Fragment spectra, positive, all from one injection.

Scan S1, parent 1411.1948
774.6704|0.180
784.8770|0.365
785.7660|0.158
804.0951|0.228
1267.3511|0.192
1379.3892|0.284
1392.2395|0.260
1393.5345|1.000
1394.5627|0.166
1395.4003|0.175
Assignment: Best ion formula, uncertain: C98H156NO4+. This ion alone may not settle the call. Much of the strong signal is not assigned to this ion. Observed at 71.2 min.

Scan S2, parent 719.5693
95.0853|0.132 "C7H11+"
109.1008|0.134 "C8H13+"
123.1164|0.080 "C9H15+"
135.1164|0.108 "C10H15+"
147.1163|0.173 "C11H15+"
149.1320|0.100 "C11H17+"
161.1319|0.163 "C12H17+"
175.1474|0.081 "C13H19+"
351.2282|1.000 "C22H32NaO2+"
369.3503|0.120 "C27H45+"
Assignment: Probably CE 22:6, C49H76O2, as [M+Na]+. Estimated probability 0.78. Observed at 71.2 min.

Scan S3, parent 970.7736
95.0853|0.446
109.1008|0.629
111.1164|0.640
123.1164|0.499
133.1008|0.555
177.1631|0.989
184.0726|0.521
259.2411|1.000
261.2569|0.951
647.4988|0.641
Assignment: Low-mass fragments fit 133.1008 C10H13+, 123.1164 C9H15+, 111.1164 C8H15+, 109.1008 C8H13+, 95.0853 C7H11+. Observed at 71.3 min.

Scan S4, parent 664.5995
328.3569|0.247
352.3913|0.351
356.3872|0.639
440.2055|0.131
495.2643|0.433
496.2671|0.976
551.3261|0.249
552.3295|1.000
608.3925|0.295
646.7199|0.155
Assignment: Best ion formula, uncertain: C45H78NO2+. This scan alone may not settle the call. Observed at 71.3 min.

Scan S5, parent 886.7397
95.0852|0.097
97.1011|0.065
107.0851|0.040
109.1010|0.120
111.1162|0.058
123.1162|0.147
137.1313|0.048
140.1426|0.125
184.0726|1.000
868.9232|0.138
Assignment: Low-mass fragments fit 140.1426 C9H18N+, 123.1162 C9H15+, 111.1162 C8H15+, 109.1010 C8H13+, 97.1011 C7H13+, 95.0852 C7H11+. Observed at 71.4 min.

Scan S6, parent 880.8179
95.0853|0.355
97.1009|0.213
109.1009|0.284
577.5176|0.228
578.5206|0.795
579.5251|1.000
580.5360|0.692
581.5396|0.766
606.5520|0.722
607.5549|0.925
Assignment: Low-mass fragments fit 109.1009 C8H13+, 97.1009 C7H13+, 95.0853 C7H11+. Observed at 71.5 min.

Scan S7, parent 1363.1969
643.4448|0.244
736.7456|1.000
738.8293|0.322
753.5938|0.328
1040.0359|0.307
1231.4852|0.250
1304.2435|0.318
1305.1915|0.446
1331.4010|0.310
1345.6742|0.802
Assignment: Best ion formula, uncertain: C94H156NO4+. This ion alone may not settle the call. Observed at 71.5 min.

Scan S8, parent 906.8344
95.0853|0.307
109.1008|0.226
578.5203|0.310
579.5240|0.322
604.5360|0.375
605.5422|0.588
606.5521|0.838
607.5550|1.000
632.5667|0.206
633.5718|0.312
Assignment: Low-mass fragments fit 109.1008 C8H13+, 95.0853 C7H11+. Observed at 71.5 min.

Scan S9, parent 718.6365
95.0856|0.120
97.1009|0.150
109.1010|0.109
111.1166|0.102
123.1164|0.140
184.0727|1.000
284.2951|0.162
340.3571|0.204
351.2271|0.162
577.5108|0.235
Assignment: Low-mass fragments fit 123.1164 C9H15+, 111.1166 C8H15+, 109.1010 C8H13+, 97.1009 C7H13+, 95.0856 C7H11+. Observed at 71.6 min.

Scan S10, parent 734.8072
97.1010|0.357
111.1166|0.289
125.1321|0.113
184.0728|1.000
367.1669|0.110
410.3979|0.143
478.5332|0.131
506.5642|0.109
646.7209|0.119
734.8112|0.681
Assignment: Low-mass fragments fit 125.1321 C9H17+, 111.1166 C8H15+, 97.1010 C7H13+. Observed at 71.6 min.

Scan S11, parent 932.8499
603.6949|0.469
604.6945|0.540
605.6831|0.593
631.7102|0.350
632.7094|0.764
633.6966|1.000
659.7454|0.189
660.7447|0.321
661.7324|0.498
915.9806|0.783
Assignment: Best ion formula, uncertain: C59H112NO6+. What was isolated is the M+2 isotope of that ion. Observed at 71.7 min.

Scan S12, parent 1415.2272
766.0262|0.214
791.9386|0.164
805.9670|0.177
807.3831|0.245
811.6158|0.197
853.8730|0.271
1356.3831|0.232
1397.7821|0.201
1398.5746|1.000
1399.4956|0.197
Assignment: Best ion formula, uncertain: C98H160NO4+. This ion alone may not settle the call. Observed at 71.7 min.

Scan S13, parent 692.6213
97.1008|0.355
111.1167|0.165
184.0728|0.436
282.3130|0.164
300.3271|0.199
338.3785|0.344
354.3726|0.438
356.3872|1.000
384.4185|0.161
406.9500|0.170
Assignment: Low-mass fragments fit 111.1167 C8H15+, 97.1008 C7H13+. Observed at 71.7 min.

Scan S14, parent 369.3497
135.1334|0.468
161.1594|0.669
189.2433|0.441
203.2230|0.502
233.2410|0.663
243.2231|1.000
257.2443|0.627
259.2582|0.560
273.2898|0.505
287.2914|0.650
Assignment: Composition C27H45+; not identified further. This scan alone may not settle the call. Much of the strong signal is not assigned to this ion. Observed at 71.8 min.

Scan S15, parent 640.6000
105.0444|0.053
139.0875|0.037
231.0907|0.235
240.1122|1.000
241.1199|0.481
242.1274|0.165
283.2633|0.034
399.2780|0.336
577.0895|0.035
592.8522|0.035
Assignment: Best ion formula, uncertain: C43H78NO2+. This scan alone may not settle the call. Observed at 71.8 min.

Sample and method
Species: Homo sapiens
Acquired on: LTQ Orbitrap Velos
Material: primary lung fibroblasts
Time: 0 h
Method: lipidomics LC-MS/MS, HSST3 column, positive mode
Treatment: icMERS-CoV infection
Data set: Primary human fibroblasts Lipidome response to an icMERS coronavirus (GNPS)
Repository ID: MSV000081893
